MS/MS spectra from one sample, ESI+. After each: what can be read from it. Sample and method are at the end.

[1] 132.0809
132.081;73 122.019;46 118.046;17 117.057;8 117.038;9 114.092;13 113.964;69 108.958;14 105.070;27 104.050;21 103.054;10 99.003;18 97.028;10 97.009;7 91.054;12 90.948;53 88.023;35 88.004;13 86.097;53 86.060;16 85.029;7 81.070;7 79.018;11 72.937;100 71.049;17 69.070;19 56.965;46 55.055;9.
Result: Tentative composition C9H10N+. Some main peaks are unassigned, so the spectrum may be mixed. Eluted at 1.2 min.

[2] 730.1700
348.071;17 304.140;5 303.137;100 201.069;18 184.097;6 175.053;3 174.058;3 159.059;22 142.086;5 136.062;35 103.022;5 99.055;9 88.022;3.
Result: [M+H]+ of C23H37N7O14P2S, probably 3'-dephospho-acetyl-coenzyme A, CC(=O)SCCNC(=O)CCNC(=O)C(O)C(C)(C)COP(=O)(O)OP(=O)(O)OCC1OC(n2cnc3c(N)ncnc32)C(O)C1O. Likely class: Fatty Acyls. Eluted at 1.2 min.
Annotated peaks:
99.055 C4H7N2O+
103.022 C4H7OS+ (*CCSC(C)=O)
136.062 C5H6N5+ protonated adenine
159.059 C6H11N2OS+
Structure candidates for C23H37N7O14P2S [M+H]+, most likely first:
3'-dephospho-acetyl-coenzyme A, CC(=O)SCCNC(=O)CCNC(=O)C(O)C(C)(C)COP(=O)(O)OP(=O)(O)OCC1OC(n2cnc3c(N)ncnc32)C(O)C1O: 71%
none of these: 29%

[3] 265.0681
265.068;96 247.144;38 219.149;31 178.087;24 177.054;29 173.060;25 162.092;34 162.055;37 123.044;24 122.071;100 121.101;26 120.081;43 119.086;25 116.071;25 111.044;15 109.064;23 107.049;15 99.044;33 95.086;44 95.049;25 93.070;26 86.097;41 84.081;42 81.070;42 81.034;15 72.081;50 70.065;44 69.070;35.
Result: Low-mass fragments fit 116.071 C5H10NO2+, 95.086 C7H11+, 93.070 C7H9+, 86.097 C5H12N+, 84.081 C5H10N+, 81.070 C6H9+, 81.034 C5H5O+, 72.081 C4H10N+, 70.065 C4H8N+, 69.070 C5H9+. No formula scored well. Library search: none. Eluted at 1.2 min.

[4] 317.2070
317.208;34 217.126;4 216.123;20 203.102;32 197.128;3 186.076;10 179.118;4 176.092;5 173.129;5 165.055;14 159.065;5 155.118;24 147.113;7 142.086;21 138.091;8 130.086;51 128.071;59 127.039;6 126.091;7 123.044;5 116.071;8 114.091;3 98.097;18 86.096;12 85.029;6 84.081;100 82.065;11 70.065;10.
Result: Likely formula C15H28N2O5 ([M+H]+, ion C15H29N2O5+). Likely class: Carboxylic acids and derivatives. Eluted at 1.3 min.
Annotated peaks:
70.065 C4H8N+
82.065 C5H8N+
84.081 C5H10N+
85.029 C4H5O2+
86.096 C5H12N+
98.097 C6H12N+
116.071 C5H10NO2+
123.044 C7H7O2+
126.091 C7H12NO+
127.039 C6H7O3+
128.071 C6H10NO2+
130.086 C6H12NO2+
138.091 C8H12NO+
142.086 C7H12NO2+
147.113 C6H15N2O2+
155.118 C8H15N2O+
159.065 C7H11O4+
165.055 C9H9O3+
173.129 C8H17N2O2+
176.092 C7H14NO4+
186.076 C8H12NO4+
203.102 C8H15N2O4+
216.123 C10H18NO4+
317.208 C15H29N2O5+ (precursor)

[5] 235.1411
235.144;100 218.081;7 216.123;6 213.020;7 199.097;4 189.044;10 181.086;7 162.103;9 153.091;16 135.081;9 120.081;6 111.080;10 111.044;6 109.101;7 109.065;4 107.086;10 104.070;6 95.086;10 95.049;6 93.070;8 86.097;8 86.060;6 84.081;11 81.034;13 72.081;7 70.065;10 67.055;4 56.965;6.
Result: Tentative composition C11H20N2NaO2+. Another ion of the same compound would help confirm this. Eluted at 1.2 min.
Annotated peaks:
67.055 C5H7+
70.065 C4H8N+
72.081 C4H10N+
81.034 C5H5O+
84.081 C5H10N+
86.060 C4H8NO+
86.097 C5H12N+
93.070 C7H9+
95.049 C6H7O+
95.086 C7H11+
104.070 C4H10NO2+
107.086 C8H11+
109.065 C7H9O+
109.101 C8H13+
111.044 C6H7O2+
111.080 C7H11O+
120.081 C8H10N+
135.081 C9H11O+
153.091 C9H13O2+
235.144 C11H20N2NaO2+ (precursor)

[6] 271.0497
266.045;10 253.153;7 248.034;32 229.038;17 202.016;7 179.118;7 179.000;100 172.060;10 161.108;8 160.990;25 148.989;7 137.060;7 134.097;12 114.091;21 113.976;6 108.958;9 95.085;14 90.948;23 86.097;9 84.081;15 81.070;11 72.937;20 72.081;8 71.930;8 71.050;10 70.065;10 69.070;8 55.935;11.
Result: Probably not a sample metabolite as such: iron adduct ion, FeC10H17NO4+. Eluted at 1.2 min.

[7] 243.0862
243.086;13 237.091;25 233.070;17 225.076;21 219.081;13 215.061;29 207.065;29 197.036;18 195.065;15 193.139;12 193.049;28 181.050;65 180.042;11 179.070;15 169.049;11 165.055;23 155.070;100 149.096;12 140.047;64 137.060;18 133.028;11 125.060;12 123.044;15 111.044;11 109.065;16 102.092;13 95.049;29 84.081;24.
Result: Precursor loses H2O to 225.076, 2 H2O to 207.065, CH2O2 + H2O to 179.070, C5H8O4 to 111.044. Low-mass fragments fit 84.081 C5H10N+. No formula scored well. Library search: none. Eluted at 1.2 min.

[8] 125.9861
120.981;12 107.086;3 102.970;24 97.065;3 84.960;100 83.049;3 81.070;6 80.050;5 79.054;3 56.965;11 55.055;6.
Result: Probably not a sample metabolite as such: calcium adduct ion, CaC3H4NO2+. Eluted at 1.3 min.

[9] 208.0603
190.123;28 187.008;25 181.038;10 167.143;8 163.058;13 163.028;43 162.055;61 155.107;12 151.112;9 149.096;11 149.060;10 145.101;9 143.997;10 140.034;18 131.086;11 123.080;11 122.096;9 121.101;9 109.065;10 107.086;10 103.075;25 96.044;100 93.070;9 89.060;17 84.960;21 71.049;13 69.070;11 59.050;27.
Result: Composition C10H10NO4+; not identified further. Eluted at 1.2 min.

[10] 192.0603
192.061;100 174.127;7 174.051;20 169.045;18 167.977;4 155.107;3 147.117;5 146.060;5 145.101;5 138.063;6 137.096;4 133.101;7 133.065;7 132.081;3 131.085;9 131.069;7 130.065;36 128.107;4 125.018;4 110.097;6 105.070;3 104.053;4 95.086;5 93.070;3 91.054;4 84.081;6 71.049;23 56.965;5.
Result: Precursor loses H2O to 174.051. Low-mass fragments fit 132.081 C9H10N+, 131.085 C10H11+, 130.065 C9H8N+, 105.070 C8H9+, 91.054 C7H7+. No formula scored well. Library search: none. Eluted at 1.2 min.

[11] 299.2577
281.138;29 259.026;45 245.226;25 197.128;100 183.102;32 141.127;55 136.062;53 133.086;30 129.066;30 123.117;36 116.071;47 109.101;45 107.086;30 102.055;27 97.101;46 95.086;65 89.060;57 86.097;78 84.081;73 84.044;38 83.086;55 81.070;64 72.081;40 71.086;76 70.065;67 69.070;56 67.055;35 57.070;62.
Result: Precursor loses 3 H2O to 245.226. Low-mass fragments fit 123.117 C9H15+, 109.101 C8H13+, 97.101 C7H13+, 95.086 C7H11+, 89.060 C4H9O2+, 86.097 C5H12N+, 84.081 C5H10N+, 84.044 C4H6NO+, 83.086 C6H11+, 81.070 C6H9+, 72.081 C4H10N+, 71.086 C5H11+, 70.065 C4H8N+, 69.070 C5H9+, 67.055 C5H7+, 57.070 C4H9+. No formula scored well. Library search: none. Eluted at 1.3 min.

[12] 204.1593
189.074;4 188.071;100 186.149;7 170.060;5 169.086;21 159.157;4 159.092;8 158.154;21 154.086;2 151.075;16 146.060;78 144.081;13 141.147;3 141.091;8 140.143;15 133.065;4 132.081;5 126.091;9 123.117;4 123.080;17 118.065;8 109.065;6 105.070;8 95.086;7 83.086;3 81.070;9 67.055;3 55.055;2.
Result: Composition C10H22NO3+; not identified further. A better scan would help confirm this. Some main peaks are unassigned, so the spectrum may be mixed. Eluted at 1.3 min.

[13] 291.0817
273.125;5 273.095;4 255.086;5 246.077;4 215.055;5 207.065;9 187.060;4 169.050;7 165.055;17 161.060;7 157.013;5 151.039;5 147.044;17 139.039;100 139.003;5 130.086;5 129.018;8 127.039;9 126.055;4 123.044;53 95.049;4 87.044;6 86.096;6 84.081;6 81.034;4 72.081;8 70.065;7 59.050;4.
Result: Ranked ion formulas (unconfirmed): C10H15N2O8+ (85% of fragment height). If right, neutral C10H14N2O8, [M+H]+. Assuming C10H15N2O8+: fragment formulas: 215.055 C9H11O6+, 187.060 C8H11O5+, 169.050 C8H9O4+, 165.055 C9H9O3+, 157.013 C6H5O5+, 151.039 C8H7O3+, 147.044 C9H7O2+, 139.039 C7H7O3+, 130.086 C6H12NO2+, 129.018 C5H5O4+, 127.039 C6H7O3+, 123.044 C7H7O2+, 95.049 C6H7O+, 87.044 C4H7O2+, 86.096 C5H12N+, 84.081 C5H10N+, 81.034 C5H5O+, 72.081 C4H10N+, 70.065 C4H8N+. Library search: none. Eluted at 1.3 min.

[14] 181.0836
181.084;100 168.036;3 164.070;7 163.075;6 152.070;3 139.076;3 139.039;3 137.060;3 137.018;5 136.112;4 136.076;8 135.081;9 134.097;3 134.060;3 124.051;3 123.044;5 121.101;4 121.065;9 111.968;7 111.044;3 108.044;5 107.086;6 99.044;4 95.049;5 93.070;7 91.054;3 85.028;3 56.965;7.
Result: Low-mass fragments fit 85.028 C4H5O2+. No formula scored well. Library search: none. Eluted at 1.2 min.

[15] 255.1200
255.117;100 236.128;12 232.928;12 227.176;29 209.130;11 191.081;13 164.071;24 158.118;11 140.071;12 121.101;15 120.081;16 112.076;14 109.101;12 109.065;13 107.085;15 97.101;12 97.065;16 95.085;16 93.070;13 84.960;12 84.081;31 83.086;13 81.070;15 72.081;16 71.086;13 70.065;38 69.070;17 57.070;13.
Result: Low-mass fragments fit 120.081 C8H10N+, 109.101 C8H13+, 97.101 C7H13+, 95.085 C7H11+, 93.070 C7H9+, 84.081 C5H10N+, 83.086 C6H11+, 81.070 C6H9+, 72.081 C4H10N+, 71.086 C5H11+, 70.065 C4H8N+, 69.070 C5H9+, 57.070 C4H9+. No formula scored well. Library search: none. Eluted at 1.3 min.

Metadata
Organism or sample type: Homo sapiens
MS platform: Q Exactive
Preparation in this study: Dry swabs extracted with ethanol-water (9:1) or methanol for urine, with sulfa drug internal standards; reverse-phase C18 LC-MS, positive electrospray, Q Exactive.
Method: C18 positive ESI, Q Exactive
Extract: ethanol-water (9:1)
Clinical group: healthy
Material: feces
Data set: Amerindians UrbanizationGradient
Keywords: feces, urine, skin, urban
